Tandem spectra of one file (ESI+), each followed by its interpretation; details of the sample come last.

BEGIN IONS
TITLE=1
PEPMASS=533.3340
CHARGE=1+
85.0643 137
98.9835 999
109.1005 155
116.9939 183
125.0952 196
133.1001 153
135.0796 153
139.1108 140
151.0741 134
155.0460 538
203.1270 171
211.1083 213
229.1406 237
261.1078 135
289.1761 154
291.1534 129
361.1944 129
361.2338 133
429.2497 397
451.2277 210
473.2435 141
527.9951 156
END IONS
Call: Tentative composition C24H55O8P2+. Retention time: 558 s.
Peak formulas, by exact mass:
429.2497 C19H43O6P2+
211.1083 C8H20O4P+
203.1270 C10H19O4+
155.0460 C4H12O4P+
151.0741 C9H11O2+
139.1108 C9H15O+
135.0796 C9H11O+
133.1001 C10H13+
125.0952 C8H13O+
109.1005 C8H13+
98.9835 H4O4P+
85.0643 C5H9O+

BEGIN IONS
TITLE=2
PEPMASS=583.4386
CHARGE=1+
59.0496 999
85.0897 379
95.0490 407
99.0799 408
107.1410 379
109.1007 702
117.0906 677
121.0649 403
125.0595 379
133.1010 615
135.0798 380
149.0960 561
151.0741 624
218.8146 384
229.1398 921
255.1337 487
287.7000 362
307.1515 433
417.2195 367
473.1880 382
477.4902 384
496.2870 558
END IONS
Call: Composition C30H63O10+; not identified further. A better scan would help confirm this. Retention time: 579 s.

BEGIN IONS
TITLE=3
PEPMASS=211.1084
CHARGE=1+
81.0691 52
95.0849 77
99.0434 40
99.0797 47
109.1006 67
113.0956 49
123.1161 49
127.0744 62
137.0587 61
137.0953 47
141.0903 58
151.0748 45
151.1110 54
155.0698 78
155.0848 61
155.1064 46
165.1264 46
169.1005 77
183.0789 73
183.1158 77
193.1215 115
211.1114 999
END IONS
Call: Tentative composition C8H20O4P+. The call may need more than this one scan. Retention time: 559 s.

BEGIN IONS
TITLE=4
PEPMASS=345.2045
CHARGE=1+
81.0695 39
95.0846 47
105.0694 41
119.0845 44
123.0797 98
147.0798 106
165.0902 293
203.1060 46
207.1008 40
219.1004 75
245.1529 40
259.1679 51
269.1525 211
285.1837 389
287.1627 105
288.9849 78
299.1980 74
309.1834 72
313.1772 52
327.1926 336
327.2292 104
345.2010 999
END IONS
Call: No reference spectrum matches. Formula: undetermined. Neutral losses: CH4O to 313.1772, 2 H2O to 309.1834, CH2O2 to 299.1980, C2H4O2 to 285.1837. By mass alone: 165.0902 C10H13O2+, 123.0797 C8H11O+, 119.0845 C9H11+, 105.0694 C8H9+, 95.0846 C7H11+, 81.0695 C6H9+. Retention time: 572 s.

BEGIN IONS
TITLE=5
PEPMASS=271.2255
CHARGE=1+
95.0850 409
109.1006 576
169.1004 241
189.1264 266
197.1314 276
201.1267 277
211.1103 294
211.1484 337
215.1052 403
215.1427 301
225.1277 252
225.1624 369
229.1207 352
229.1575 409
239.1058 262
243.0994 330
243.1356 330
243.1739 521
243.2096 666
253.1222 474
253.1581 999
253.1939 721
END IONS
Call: Tentative composition C16H31O3+. A better scan would help confirm this. Retention time: 564 s.

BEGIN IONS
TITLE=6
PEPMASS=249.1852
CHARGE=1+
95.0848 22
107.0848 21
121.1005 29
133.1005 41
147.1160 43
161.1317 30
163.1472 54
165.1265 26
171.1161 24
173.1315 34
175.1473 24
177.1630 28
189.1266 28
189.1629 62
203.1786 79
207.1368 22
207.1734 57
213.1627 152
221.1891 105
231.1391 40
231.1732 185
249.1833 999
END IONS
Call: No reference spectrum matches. Formula: undetermined. Neutral losses: CO to 221.1891, CH2O2 to 203.1786. By mass alone: 173.1315 C13H17+, 165.1265 C11H17O+, 163.1472 C12H19+, 161.1317 C12H17+, 147.1160 C11H15+, 133.1005 C10H13+, 121.1005 C9H13+, 107.0848 C8H11+, 95.0848 C7H11+. Retention time: 531 s.

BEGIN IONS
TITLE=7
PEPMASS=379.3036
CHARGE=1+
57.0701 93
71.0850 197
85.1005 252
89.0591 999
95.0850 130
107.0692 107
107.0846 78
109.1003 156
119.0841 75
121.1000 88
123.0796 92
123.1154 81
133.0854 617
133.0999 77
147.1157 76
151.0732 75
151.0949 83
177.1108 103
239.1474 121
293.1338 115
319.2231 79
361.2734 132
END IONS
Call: [M+H]+ of C20H42O6; a weak lead is 2-[2-[2-[2-(2-decoxyethoxy)ethoxy]ethoxy]ethoxy]ethanol, CCCCCCCCCCOCCOCCOCCOCCOCCO or something close to it. Retention time: 569 s.
Peak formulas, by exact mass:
239.1474 C10H23O6+
177.1108 C8H17O4+
151.0949 C6H15O4+
147.1157 C11H15+
133.0999 C10H13+
133.0854 C6H13O3+
123.1154 C9H15+
123.0796 C8H11O+
121.1000 C9H13+
119.0841 C9H11+
109.1003 C8H13+
107.0846 C8H11+
107.0692 C4H11O3+
95.0850 C7H11+
89.0591 C4H9O2+
85.1005 C6H13+
71.0850 C5H11+
57.0701 C4H9+
Structure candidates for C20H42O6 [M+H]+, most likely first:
2-[2-[2-[2-(2-decoxyethoxy)ethoxy]ethoxy]ethoxy]ethanol, CCCCCCCCCCOCCOCCOCCOCCOCCO, p=0.56
CCCCCCC(C)CCOCCOCCOCCOCCOCCO, p=0.06
none of these, p=0.38

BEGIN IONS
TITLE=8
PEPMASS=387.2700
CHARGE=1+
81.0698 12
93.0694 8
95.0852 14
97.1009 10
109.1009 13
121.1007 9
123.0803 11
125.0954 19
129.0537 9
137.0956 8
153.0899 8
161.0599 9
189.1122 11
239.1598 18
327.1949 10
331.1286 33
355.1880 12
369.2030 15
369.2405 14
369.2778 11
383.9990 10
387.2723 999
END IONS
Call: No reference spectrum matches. Formula: undetermined. By mass alone: 137.0956 C9H13O+, 129.0537 C6H9O3+, 125.0954 C8H13O+, 121.1007 C9H13+, 109.1009 C8H13+, 97.1009 C7H13+, 95.0852 C7H11+, 93.0694 C7H9+, 81.0698 C6H9+. Retention time: 545 s.

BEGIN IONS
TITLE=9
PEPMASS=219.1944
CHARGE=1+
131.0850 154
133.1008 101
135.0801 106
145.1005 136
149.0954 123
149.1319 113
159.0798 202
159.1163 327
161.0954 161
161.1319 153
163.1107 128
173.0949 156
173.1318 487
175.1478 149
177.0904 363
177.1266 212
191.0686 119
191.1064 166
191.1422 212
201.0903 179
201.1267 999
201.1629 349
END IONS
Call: Composition C12H27O3+; not identified further. A better scan would help confirm this. Retention time: 536 s.

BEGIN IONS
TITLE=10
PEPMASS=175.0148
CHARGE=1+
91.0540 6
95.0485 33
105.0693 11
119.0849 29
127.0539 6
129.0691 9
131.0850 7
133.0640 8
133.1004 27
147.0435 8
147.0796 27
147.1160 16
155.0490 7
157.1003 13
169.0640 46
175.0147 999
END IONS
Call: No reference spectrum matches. Formula: undetermined. Neutral losses: HPO3 to 95.0485. By mass alone: 95.0485 C6H7O+, 91.0540 C7H7+. Retention time: 557 s.

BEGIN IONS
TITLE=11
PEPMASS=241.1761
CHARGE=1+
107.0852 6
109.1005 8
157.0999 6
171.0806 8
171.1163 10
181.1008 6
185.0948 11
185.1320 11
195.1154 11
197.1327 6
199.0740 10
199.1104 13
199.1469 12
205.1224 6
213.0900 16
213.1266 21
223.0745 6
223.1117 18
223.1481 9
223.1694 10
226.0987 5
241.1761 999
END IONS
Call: Composition C12H26NaO3+; not identified further. Another ion of the same compound would help confirm this. Retention time: 536 s.

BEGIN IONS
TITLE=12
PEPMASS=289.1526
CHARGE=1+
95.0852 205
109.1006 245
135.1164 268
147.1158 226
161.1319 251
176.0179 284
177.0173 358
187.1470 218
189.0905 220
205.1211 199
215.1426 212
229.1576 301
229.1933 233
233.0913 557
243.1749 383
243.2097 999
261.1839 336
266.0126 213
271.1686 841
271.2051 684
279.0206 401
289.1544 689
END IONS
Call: Tentative composition C12H27NaO4P+. Retention time: 555 s.

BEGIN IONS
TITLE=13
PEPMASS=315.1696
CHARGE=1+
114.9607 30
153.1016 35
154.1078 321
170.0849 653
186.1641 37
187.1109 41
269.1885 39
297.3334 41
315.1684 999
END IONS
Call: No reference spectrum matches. Formula: undetermined. By mass alone: 154.1078 C6H12N5+, 153.1016 C8H13N2O+. Retention time: 561 s.

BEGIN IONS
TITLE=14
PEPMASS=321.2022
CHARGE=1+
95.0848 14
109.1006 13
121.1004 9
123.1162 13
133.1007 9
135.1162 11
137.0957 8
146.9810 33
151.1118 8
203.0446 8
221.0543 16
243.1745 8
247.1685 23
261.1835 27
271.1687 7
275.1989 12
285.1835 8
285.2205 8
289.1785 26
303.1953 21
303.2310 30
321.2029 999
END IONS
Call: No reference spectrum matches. Formula: undetermined. By mass alone: 137.0957 C9H13O+, 135.1162 C10H15+, 123.1162 C9H15+, 121.1004 C9H13+, 109.1006 C8H13+, 95.0848 C7H11+. Retention time: 553 s.

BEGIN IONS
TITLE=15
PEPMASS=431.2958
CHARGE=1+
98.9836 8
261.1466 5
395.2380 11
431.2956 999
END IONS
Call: Composition C21H44NaO7+; not identified further. Another ion of the same compound would help confirm this. Retention time: 545 s.

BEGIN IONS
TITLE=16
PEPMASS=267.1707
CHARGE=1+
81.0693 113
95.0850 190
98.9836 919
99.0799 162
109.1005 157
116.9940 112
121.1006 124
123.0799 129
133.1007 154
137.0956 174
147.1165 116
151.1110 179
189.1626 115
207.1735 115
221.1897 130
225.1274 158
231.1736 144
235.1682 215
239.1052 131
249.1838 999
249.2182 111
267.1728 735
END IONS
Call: Tentative composition C12H28O4P+. Retention time: 554 s.
Peak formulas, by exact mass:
267.1728 precursor
151.1110 C10H15O+
147.1165 C11H15+
137.0956 C9H13O+
133.1007 C10H13+
123.0799 C8H11O+
121.1006 C9H13+
109.1005 C8H13+
99.0799 C6H11O+
98.9836 H4O4P+
95.0850 C7H11+
81.0693 C6H9+

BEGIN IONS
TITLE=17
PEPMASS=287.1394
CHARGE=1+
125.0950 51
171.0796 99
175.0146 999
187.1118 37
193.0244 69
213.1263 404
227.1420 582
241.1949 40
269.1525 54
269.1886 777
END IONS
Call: Tentative composition C16H24KO2+. Another ion of the same compound would help confirm this. Retention time: 556 s.

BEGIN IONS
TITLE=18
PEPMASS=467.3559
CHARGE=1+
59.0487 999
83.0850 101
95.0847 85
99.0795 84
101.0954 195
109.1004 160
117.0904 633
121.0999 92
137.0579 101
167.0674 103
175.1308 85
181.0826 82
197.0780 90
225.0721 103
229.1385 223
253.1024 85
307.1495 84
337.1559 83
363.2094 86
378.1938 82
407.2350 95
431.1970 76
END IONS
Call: Tentative composition C24H51O8+. Another ion of the same compound would help confirm this. Retention time: 538 s.
Peak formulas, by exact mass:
121.0999 C9H13+
117.0904 C6H13O2+
109.1004 C8H13+
101.0954 C6H13O+
99.0795 C6H11O+
95.0847 C7H11+
83.0850 C6H11+
59.0487 C3H7O+

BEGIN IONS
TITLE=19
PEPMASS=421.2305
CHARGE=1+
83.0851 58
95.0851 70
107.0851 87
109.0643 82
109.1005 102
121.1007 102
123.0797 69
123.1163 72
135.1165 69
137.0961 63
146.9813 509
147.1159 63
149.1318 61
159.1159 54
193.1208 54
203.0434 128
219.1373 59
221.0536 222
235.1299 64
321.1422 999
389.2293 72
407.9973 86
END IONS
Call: Likely Tri(butoxyethyl)phosphate, CCCCOCCOP(=O)(OCCOCCCC)OCCOCCCC (C18H39O7P, [M+Na]+). Retention time: 577 s.
Peak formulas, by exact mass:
321.1422 C12H27NaO6P+
221.0536 C6H15NaO5P+
219.1373 C14H19O2+
203.0434 C6H13NaO4P+
193.1208 C12H17O2+
159.1159 C12H15+
149.1318 C11H17+
147.1159 C11H15+
146.9813 C2H5NaO4P+
137.0961 C9H13O+
135.1165 C10H15+
123.1163 C9H15+
123.0797 C8H11O+
121.1007 C9H13+
109.1005 C8H13+
109.0643 C7H9O+
107.0851 C8H11+
95.0851 C7H11+
83.0851 C6H11+
Structure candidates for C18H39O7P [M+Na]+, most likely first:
Tri(butoxyethyl)phosphate, CCCCOCCOP(=O)(OCCOCCCC)OCCOCCCC, p=0.78
tris[2-(2-methylpropoxy)ethyl] phosphate, CC(C)COCCOP(=O)(OCCOCC(C)C)OCCOCC(C)C, p=0.04
tris(6-hydroxyhexyl) phosphate, O=P(OCCCCCCO)(OCCCCCCO)OCCCCCCO, p=0.03
none of these, p=0.15

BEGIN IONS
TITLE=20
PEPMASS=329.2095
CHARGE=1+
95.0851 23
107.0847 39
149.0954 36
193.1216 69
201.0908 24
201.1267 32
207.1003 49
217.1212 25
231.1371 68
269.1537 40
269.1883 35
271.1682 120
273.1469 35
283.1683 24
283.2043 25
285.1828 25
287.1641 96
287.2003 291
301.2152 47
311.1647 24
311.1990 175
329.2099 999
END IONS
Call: C21H29O3+; most likely C21H28O3 as [M+H]+. No structure assigned. Retention time: 560 s.
Peak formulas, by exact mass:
329.2099 precursor
311.1990 C21H27O2+ (loss of H2O)
301.2152 C20H29O2+ (loss of CO)
285.1828 C19H25O2+ (loss of C2H4O)
283.2043 C20H27O+ (loss of CH2O2)
283.1683 C19H23O2+ (loss of C2H6O)
273.1469 C17H21O3+ (loss of C4H8)
271.1682 C18H23O2+ (loss of C3H6O)
269.1883 C19H25O+ (loss of C2H4O2)
231.1371 C15H19O2+ (loss of C6H10O)
217.1212 C14H17O2+
207.1003 C12H15O3+
201.1267 C14H17O+
201.0908 C13H13O2+
193.1216 C12H17O2+
149.0954 C10H13O+
107.0847 C8H11+
95.0851 C7H11+
Structure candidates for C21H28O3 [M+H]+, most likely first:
CCCCCc1cc(O)c2c(c1)OC(C)(C)C1=C2CC(C)CC1=O, p=0.29
CCCCCc1cc(O)c2c(c1)OC(C)(C)C1=C2C(=O)C(C)CC1, p=0.05
CCCCCc1cc(O)c2c(c1)OC(C)(C)C1=C2CC(C)(C)C1=O, p=0.03
none of these, p=0.63

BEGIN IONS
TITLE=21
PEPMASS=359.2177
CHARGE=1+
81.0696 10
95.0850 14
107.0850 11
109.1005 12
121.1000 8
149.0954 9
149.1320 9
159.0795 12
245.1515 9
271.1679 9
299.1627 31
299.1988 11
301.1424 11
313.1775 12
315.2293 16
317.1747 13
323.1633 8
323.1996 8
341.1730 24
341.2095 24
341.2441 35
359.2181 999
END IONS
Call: Tentative composition C20H32NaO4+. Retention time: 564 s.

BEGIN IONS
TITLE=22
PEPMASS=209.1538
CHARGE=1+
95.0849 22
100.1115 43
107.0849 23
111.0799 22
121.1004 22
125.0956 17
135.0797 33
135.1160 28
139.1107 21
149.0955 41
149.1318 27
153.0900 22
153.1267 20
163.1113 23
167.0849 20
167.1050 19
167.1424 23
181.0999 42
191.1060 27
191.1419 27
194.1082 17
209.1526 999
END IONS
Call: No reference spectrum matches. Formula: undetermined. Neutral losses: C2H2O to 167.1424, C2H6O to 163.1113, C2H4O2 to 149.1318. By mass alone: 167.1424 C11H19O+, 163.1113 C11H15O+, 153.1267 C10H17O+, 149.1318 C11H17+, 149.0955 C10H13O+, 139.1107 C9H15O+, 135.1160 C10H15+, 135.0797 C9H11O+, 125.0956 C8H13O+, 121.1004 C9H13+, 111.0799 C7H11O+, 107.0849 C8H11+, 100.1115 C6H14N+, 95.0849 C7H11+. Retention time: 562 s.

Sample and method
Source given for the study: environmental samples
Instrument: LTQ Orbitrap Elite
Run details: material: sea spray aerosol on filter
Dataset: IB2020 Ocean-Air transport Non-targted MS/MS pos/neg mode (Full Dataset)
